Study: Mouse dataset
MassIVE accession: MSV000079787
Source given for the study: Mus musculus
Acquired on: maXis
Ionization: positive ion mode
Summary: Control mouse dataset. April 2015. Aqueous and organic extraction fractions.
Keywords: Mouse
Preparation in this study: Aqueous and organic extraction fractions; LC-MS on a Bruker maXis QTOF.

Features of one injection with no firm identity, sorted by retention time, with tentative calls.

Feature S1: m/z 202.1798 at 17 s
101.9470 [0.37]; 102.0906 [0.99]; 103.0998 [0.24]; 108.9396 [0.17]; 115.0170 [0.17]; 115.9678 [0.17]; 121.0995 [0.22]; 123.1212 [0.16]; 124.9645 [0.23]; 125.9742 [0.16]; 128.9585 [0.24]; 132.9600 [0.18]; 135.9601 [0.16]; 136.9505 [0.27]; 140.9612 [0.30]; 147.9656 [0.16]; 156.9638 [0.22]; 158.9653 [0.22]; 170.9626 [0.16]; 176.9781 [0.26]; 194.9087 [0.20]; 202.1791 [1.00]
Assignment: Tentative composition C11H24NO2+. Much of the strong signal is not assigned to this ion.

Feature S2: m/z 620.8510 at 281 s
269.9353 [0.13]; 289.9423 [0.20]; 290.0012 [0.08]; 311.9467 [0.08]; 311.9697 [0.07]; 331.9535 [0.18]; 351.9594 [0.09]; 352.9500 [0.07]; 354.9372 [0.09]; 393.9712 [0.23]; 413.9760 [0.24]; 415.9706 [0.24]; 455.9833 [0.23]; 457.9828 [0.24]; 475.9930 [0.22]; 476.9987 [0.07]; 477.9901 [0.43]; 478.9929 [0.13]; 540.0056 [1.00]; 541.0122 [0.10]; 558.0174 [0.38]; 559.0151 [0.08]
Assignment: Likely inorganic or metal-containing ion. (p = 0.80)

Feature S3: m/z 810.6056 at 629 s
184.0741 [1.00]; 230.0932 [0.09] <C10H17NO3P+>; 244.1274 [0.09]; 294.0770 [0.11]; 353.2245 [0.11]; 383.3919 [0.10]; 402.9561 [0.10]; 414.9169 [0.10]; 426.2346 [0.09]; 431.2373 [0.10]; 456.1442 [0.11]; 482.8481 [0.09]; 521.9354 [0.10]; 545.9813 [0.09]; 548.7797 [0.10]; 573.6866 [0.09]; 588.3756 [0.10] <C31H57O8P+•>; 597.6274 [0.09] <C43H81+>; 624.1589 [0.10]; 649.3787 [0.09]; 727.0792 [0.13]; 737.0734 [0.10]
Assignment: Likely formula C46H84NO8P ([M+H]+, ion C46H85NO8P+). Likely class: Glycerophospholipids. A better scan would help confirm this. (p = 0.82)

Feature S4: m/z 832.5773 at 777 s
146.9791 [0.32]; 184.0740 [1.00]; 185.0801 [0.09]; 283.0158 [0.11] <C15H8O4P+>; 491.2528 [0.10] <C27H40O6P+>; 575.4916 [0.15]; 575.5208 [0.10]; 649.5184 [0.15]; 650.5225 [0.14]; 650.5676 [0.16]; 651.5088 [0.11]; 651.6018 [0.11]; 652.6128 [0.09]; 690.5378 [0.10]; 771.4921 [0.09]; 773.5227 [0.16]; 774.5141 [0.16] <C45H75O8P+•>; 774.5721 [0.17] <C46H81NO6P+ loss of C2H2O2>; 775.5609 [0.11] <C46H80O7P+ loss of C2H3NO>; 776.6035 [0.10]; 777.5767 [0.09] <C46H82O7P+ loss of C2HNO>; 832.5816 [0.31] <precursor>
Assignment: Probably PC 40:7, C48H82NO8P, as [M+H]+. A better scan would help confirm this. (p = 0.71)
